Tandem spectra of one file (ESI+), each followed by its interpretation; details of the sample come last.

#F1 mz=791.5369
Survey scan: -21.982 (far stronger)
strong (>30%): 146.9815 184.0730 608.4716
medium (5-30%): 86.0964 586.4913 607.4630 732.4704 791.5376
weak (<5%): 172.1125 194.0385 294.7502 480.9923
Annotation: Best ion formula, uncertain: C43H78NNaO8P+. Likely class: Glycerophospholipids. What was isolated is the M+1 isotope of that ion. tR 555 s. Collision energy 30.

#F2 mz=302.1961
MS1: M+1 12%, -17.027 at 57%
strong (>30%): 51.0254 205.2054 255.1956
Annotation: Best ion formula, uncertain: C15H28NO5+. This scan alone may not settle the call. tR 555 s. Collision energy 30.

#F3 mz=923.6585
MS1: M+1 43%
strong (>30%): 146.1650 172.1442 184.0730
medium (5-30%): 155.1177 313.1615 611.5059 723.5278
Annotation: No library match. No formula scored well. Small ions: 172.1442 C8H18N3O+, 155.1177 C8H15N2O+, 146.1650 C7H20N3+. tR 553 s. Collision energy 30.

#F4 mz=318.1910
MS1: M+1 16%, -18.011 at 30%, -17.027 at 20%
strong (>30%): 73.9334 80.0654 97.0645 [C6H9O+] 99.0441 [C5H7O2+] 113.0593 [C6H9O2+] 115.0754 [C6H11O2+] 180.0954 226.2200
Annotation: Best ion formula, uncertain: C15H28NO6+. tR 553 s. Collision energy 30.

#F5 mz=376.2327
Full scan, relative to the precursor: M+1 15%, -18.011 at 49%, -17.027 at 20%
strong (>30%): 84.8940 88.1121 [C5H14N+] 93.8662 113.0601 [C6H9O2+]
Annotation: Best ion formula, uncertain: C18H34NO7+. This scan alone may not settle the call. tR 554 s. Collision energy 30.

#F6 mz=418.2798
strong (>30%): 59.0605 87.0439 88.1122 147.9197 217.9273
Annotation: Best ion formula, uncertain: C21H40NO7+. This scan alone may not settle the call. Much of the strong signal is not assigned to this ion. The spectrum may be mixed. tR 554 s. Collision energy 30.

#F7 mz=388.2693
strong (>30%): 88.1120 [C5H14N+]
medium (5-30%): 59.0604 91.8579 230.7558
Annotation: Best ion formula, uncertain: C20H38NO6+. Another ion of the same compound would help confirm this. The spectrum may be mixed. tR 555 s. Collision energy 30.

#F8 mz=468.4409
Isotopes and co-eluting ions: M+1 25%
strong (>30%): 368.3518 [C23H46NO2+] 468.4406 [C29H58NO3+ precursor]
medium (5-30%): 62.0599 [C2H8NO+] 311.2941 [C20H39O2+] 328.3211 [C20H42NO2+] 369.3549
weak (<5%): 52.0490 85.0647 89.0592 102.0910 123.1164 243.7299 268.7287 312.2977 348.0222 364.8122 462.8035
Annotation: Tentatively CCCCCCCCCCCCCCCCCC(=O)OCCN1C(C)(C)CC(O)CC1(C)C or a related isomer (C29H57NO3, [M+H]+). tR 556 s. Collision energy 30.
Possible structures for C29H57NO3 [M+H]+ (probability): CCCCCCCCCCCCCCCCCC(=O)OCCN1C(C)(C)CC(O)CC1(C)C 70%; something else 30%

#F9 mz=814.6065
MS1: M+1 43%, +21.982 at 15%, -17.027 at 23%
strong (>30%): 184.0732 [C5H15NO4P+]
medium (5-30%): 631.4689 [C35H68O7P+]
weak (<5%): 86.0961 89.0964 146.9818 184.0524 185.0781 244.9386 756.5566
Annotation: Best ion formula, uncertain: C44H85N3O8P+. Another ion of the same compound would help confirm this. tR 555 s. Collision energy 30.

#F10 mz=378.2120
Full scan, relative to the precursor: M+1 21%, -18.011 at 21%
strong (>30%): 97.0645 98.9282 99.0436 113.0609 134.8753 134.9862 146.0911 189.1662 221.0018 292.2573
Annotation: Ion formula C17H32NO8+; adduct and structure open. This scan alone may not settle the call. Much of the strong signal is not assigned to this ion. tR 553 s. Collision energy 30.

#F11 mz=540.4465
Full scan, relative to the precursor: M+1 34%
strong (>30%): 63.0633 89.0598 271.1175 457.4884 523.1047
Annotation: Best ion formula, uncertain: C28H62NO8+. This scan alone may not settle the call. Much of the strong signal is not assigned to this ion. tR 553 s. Collision energy 30.

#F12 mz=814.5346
strong (>30%): 184.0732
medium (5-30%): 86.0965 [C5H12N+] 184.0524 631.4737 756.5524
Annotation: Ion formula C45H78NNaO8P+; adduct and structure open. Likely class: Glycerophospholipids. This scan alone may not settle the call. The spectrum may be mixed. tR 554 s. Collision energy 30.

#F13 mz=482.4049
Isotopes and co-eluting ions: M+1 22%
strong (>30%): 89.0595 133.0858 177.1123 283.1749 [C12H27O7+]
Annotation: Tentatively CCCCCCCCCCCCCOCCOCCOCCOCCOCCOCCO or a related isomer (C25H52O7, [M+NH4]+). Likely class: Organooxygen compounds. tR 554 s. Collision energy 30.
Possible structures for C25H52O7 [M+NH4]+ (probability): CCCCCCCCCCCCCOCCOCCOCCOCCOCCOCCO 45%; something else 55%

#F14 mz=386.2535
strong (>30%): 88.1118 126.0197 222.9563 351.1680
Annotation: Best ion formula, uncertain: C20H36NO6+. This scan alone may not settle the call. The spectrum may be mixed. tR 553 s. Collision energy 30.

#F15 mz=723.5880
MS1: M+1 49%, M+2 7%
strong (>30%): 184.1690 [C11H22NO+] 340.3209 [C21H42NO2+] 723.5869 [C42H79N2O7+ precursor]
medium (5-30%): 76.9165 119.0618 123.1165 [C9H15+] 202.1084 263.1953 [C12H27N2O4+] 283.2641 302.1965 [C15H28NO5+] 422.3967 563.9919 590.0219 623.5001
Annotation: Best ion formula, uncertain: C42H79N2O7+. tR 555 s. Collision energy 30.

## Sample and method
Source: Caenorhabditis elegans
MS platform: Thermo Orbitrap ID-X Tribrid
Run details: time: day 1 adult; material: whole worms (day 1 adults); medium: NGM plates with OP50, 51 mM NaCl; genotype: osm-8(dr170) ptr-23(dr180) double mutant; method: positive mode lipidomics, C18; sample source: C.Elegans tissue
Project: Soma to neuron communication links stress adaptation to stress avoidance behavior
